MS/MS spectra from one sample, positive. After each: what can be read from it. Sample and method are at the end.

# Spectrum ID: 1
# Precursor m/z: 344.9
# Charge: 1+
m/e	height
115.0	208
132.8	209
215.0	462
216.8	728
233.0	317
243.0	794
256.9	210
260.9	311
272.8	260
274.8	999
Reads as inorganic or metal-containing ion. Elutes at 6.3 min.

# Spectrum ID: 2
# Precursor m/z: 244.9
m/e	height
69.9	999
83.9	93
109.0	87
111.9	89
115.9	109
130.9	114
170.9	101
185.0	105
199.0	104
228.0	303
Reads as inorganic or metal-containing ion. Elutes at 7.0 min.

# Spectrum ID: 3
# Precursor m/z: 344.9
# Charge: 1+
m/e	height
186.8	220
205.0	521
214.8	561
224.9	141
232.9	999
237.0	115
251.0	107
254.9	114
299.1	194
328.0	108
Reads as inorganic or metal-containing ion. Elutes at 7.0 min.

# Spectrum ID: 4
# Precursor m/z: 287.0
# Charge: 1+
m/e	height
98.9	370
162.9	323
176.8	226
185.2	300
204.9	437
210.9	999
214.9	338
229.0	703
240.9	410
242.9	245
Reads as inorganic or metal-containing ion. Elutes at 6.3 min.

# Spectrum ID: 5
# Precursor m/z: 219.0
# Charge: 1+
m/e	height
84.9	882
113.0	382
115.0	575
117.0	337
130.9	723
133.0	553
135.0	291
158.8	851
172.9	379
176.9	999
Reads as inorganic or metal-containing ion. Elutes at 6.4 min.

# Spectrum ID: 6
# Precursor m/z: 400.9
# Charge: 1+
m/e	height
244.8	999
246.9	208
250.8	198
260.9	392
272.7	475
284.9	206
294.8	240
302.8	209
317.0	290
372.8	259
Reads as inorganic or metal-containing ion. Elutes at 6.3 min.

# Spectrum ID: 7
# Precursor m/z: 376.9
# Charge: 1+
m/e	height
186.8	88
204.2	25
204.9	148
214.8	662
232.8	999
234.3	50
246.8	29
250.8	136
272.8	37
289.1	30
Reads as inorganic or metal-containing ion. Elutes at 7.1 min.

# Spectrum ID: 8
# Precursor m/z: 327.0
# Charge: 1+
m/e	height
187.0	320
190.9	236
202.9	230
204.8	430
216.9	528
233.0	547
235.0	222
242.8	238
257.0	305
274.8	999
Reads as inorganic or metal-containing ion. Elutes at 6.4 min.

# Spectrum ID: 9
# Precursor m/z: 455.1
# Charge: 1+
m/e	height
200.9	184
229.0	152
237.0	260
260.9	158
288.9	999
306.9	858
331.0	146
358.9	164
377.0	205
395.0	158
Reads as inorganic or metal-containing ion. Elutes at 7.1 min.

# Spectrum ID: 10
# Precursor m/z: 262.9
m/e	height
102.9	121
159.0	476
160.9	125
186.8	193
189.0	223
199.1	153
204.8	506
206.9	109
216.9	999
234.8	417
Reads as inorganic or metal-containing ion. Elutes at 7.0 min.

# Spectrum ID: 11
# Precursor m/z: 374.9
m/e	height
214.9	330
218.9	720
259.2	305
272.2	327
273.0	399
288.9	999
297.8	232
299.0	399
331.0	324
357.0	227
Reads as inorganic or metal-containing ion. Elutes at 6.5 min.

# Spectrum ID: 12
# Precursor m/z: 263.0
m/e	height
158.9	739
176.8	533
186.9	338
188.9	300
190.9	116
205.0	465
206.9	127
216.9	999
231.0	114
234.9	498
Reads as inorganic or metal-containing ion. Elutes at 6.8 min.

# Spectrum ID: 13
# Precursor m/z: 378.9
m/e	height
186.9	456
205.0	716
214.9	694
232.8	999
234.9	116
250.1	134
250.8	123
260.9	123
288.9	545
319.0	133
Reads as inorganic or metal-containing ion. Elutes at 6.8 min.

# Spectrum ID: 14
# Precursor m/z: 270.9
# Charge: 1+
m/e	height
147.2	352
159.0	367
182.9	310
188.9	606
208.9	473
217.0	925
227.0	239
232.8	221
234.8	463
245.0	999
Reads as inorganic or metal-containing ion. Elutes at 6.4 min.

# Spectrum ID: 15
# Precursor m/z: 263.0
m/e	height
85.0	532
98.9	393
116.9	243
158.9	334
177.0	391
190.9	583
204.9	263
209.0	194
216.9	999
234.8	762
Reads as inorganic or metal-containing ion. Elutes at 6.3 min.

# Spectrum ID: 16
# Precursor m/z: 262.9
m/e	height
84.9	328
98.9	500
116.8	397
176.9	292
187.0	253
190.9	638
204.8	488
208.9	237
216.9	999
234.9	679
Reads as inorganic or metal-containing ion. Elutes at 6.5 min.

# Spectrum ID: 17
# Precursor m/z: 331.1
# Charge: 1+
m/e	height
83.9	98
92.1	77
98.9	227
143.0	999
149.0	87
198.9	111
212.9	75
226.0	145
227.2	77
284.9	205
Best ion formula, uncertain: C17H15O7+. Elutes at 7.0 min.

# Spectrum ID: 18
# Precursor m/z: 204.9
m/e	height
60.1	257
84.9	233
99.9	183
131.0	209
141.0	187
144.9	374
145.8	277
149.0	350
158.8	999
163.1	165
Reads as inorganic or metal-containing ion. Elutes at 7.0 min.

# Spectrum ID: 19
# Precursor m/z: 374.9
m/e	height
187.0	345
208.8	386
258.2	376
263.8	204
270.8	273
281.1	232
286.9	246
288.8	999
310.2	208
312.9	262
Reads as inorganic or metal-containing ion. Elutes at 6.9 min.

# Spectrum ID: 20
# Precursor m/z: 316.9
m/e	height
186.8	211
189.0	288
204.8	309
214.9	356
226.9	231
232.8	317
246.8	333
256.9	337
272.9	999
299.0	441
Reads as inorganic or metal-containing ion. Elutes at 6.5 min.

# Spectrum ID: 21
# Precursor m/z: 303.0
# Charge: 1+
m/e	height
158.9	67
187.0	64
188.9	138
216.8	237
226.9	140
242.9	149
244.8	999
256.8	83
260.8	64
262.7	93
Reads as inorganic or metal-containing ion. Elutes at 6.6 min.

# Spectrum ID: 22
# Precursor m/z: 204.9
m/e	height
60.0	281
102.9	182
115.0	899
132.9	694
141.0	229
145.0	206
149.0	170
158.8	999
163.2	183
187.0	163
Reads as inorganic or metal-containing ion. Elutes at 6.6 min.

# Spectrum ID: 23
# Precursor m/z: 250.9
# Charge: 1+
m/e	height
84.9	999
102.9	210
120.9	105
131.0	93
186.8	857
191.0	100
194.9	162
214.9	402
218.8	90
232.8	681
Reads as inorganic or metal-containing ion. Elutes at 7.1 min.

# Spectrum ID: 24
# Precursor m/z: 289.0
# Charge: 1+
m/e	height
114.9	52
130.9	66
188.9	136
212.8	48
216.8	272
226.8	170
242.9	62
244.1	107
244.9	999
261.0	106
Reads as inorganic or metal-containing ion. Elutes at 6.5 min.

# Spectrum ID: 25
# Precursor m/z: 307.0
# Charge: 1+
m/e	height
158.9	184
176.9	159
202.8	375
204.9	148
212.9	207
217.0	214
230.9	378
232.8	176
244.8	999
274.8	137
Reads as inorganic or metal-containing ion. Elutes at 6.3 min.

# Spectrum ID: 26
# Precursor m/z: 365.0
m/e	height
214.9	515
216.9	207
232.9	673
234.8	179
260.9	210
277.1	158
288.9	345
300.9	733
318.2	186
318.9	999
Reads as inorganic or metal-containing ion. Elutes at 6.5 min.

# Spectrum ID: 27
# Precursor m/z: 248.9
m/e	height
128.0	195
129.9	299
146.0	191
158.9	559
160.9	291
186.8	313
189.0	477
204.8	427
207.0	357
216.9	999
Reads as inorganic or metal-containing ion. Elutes at 7.0 min.

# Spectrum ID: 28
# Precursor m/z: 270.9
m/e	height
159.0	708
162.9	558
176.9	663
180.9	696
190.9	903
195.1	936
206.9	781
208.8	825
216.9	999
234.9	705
Reads as inorganic or metal-containing ion. Elutes at 6.8 min.

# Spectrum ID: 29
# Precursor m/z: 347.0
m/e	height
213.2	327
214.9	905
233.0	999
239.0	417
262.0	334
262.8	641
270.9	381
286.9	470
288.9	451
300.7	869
Reads as inorganic or metal-containing ion. Elutes at 6.5 min.

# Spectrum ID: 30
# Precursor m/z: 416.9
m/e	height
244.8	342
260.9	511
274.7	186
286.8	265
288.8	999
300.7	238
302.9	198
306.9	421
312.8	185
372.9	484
Reads as inorganic or metal-containing ion. Elutes at 6.2 min.

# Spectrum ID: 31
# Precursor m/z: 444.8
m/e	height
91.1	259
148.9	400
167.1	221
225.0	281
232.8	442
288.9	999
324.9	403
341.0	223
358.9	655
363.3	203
Reads as inorganic or metal-containing ion. Elutes at 6.9 min.

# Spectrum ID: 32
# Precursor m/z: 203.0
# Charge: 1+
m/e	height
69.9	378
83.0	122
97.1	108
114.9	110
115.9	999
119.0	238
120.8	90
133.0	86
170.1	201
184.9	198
Reads as inorganic or metal-containing ion. Elutes at 6.4 min.

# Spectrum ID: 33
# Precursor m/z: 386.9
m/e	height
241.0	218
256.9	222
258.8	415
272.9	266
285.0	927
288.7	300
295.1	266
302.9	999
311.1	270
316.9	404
Reads as inorganic or metal-containing ion. Elutes at 6.3 min.

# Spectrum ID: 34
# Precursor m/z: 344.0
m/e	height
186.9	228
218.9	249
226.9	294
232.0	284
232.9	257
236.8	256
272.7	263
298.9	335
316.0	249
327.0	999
Reads as inorganic or metal-containing ion. Elutes at 6.4 min.

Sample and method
Source given for the study: grassland soil
Instrument: Orbitrap Fusion
Study design: Water extract of grassland soil from a prairie biological station was analysed by LC-MS as a tutorial dataset.
Preparation in this study: Soil extracted with water; analysed by LC-MS on an Orbitrap Fusion.
Sample: material: soil; setting: prairie grassland; extract: water; method: Orbitrap Fusion
Data set: Konza Prairie soil LCMS analysis
Accession: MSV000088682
